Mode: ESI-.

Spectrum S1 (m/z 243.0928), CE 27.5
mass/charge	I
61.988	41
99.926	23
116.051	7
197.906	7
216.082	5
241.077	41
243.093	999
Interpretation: Best ion formula, uncertain: C17H11N2-.

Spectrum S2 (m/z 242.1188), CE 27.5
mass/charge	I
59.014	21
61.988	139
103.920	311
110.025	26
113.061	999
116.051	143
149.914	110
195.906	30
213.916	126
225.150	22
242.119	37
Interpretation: Best ion formula, uncertain: C15H16NO2-.
Peak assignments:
113.061 C6H9O2- loss of C9H7N
116.051 C8H6N- loss of C7H10O2
242.119 C15H16NO2- precursor

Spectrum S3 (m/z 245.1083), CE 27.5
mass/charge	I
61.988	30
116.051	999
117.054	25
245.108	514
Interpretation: [M-H]- of C17H14N2; probably 3,3'-Diindolylmethane, c1ccc2c(Cc3c[nH]c4ccccc34)c[nH]c2c1 or a near isomer.
Peak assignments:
116.051 C8H6N- loss of C9H7N
245.108 C17H13N2- precursor
Ranked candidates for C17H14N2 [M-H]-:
3,3'-Diindolylmethane, c1ccc2c(Cc3c[nH]c4ccccc34)c[nH]c2c1 0.48
2-(1H-indol-2-ylmethyl)-1H-indole, c1ccc2[nH]c(Cc3cc4ccccc4[nH]3)cc2c1 0.03
none of these 0.49

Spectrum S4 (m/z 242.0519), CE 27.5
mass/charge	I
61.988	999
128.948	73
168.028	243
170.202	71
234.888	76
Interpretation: Ranked ion formulas (unconfirmed): C6H12NO9-, score 0.31. Mass differences fit C6H12O6 to 61.988.

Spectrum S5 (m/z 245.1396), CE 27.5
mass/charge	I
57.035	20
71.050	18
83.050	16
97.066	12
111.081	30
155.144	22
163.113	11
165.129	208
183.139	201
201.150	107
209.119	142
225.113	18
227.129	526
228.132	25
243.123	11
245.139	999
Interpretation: [M-H]- of C12H22O5; a weak lead is 5-hydroxydodecanedioic acid, O=C(O)CCCCCCC(O)CCCC(=O)O or something close to it.
Peak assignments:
111.081 C7H11O- loss of C5H10O4
155.144 C10H19O- loss of C2H2O4
165.129 C11H17O- loss of CH4O4
183.139 C11H19O2- loss of CH2O3
201.150 C11H21O3- loss of CO2
209.119 C12H17O3- loss of 2 H2O
227.129 C12H19O4- loss of H2O
245.139 C12H21O5- precursor
Ranked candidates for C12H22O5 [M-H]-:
5-hydroxydodecanedioic acid, O=C(O)CCCCCCC(O)CCCC(=O)O 0.20
6-hydroxydodecanedioic acid, O=C(O)CCCCCC(O)CCCCC(=O)O 0.16
4-hydroxydodecanedioic acid, O=C(O)CCCCCCCC(O)CCC(=O)O (in silico) 0.06
none of these 0.58

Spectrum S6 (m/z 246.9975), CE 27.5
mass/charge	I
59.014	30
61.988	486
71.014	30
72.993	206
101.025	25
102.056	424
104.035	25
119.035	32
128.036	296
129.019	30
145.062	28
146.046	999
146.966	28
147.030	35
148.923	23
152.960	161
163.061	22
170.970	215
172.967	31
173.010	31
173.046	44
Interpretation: By mass alone: 72.993 C2HO3-.

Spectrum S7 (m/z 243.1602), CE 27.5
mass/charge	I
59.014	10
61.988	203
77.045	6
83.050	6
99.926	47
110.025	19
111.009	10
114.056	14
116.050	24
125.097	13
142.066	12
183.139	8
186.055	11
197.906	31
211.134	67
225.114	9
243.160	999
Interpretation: Mass differences fit CH4O to 211.134. By mass alone: 142.066 C10H8N-, 125.097 C8H13O-.

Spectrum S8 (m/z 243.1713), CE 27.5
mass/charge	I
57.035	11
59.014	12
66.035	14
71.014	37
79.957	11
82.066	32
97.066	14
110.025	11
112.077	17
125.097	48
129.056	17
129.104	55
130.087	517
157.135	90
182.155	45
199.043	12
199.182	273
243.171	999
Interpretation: Likely formula C12H24N2O3 ([M-H]-, ion C12H23N2O3-).
Peak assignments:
71.014 C3H3O2- loss of C9H20N2O
82.066 C5H8N- loss of C7H15NO3
125.097 C8H13O- loss of C4H10N2O2
129.104 C6H13N2O- loss of C6H10O2
130.087 C6H12NO2- loss of C6H11NO
157.135 C8H17N2O- loss of C4H6O2
182.155 C11H20NO- loss of CH3NO2
199.182 C11H23N2O- loss of CO2
243.171 C12H23N2O3- precursor
Ranked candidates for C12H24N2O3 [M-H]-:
Leucylleucine, CC(C)CC(N)C(=O)NC(CC(C)C)C(=O)O 0.30
H-Leu-Ile-OH, CCC(C)C(NC(=O)C(N)CC(C)C)C(=O)O 0.13
H-Ile-Leu-OH, CCC(C)C(N)C(=O)NC(CC(C)C)C(=O)O 0.05
Isoleucylisoleucine, CCC(C)C(N)C(=O)NC(C(=O)O)C(C)CC 0.04
none of these 0.48

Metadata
Species named by the depositors: Raphanus sativus
Instrument: Q Exactive
Data set: Reference metabolome of Raphanus sativus, several tissues, redundant spectra removed
